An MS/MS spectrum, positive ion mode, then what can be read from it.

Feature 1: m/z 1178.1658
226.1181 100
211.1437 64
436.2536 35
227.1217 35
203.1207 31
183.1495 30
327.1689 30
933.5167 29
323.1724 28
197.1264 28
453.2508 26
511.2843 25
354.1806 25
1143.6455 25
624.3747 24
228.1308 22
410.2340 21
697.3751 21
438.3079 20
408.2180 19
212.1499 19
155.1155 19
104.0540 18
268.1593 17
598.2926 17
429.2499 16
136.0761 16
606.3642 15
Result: Low-mass fragments fit 136.0761 C8H10NO+. No formula scored well. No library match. RT 310 s.

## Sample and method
Source: Homo sapiens
Acquired on: maXis
Study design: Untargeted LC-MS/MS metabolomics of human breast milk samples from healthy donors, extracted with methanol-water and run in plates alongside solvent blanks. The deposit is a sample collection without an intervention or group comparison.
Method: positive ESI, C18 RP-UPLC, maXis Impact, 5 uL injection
Clinical group: healthy
Extract: methanol-water (4:1)
Material: breast milk
Repository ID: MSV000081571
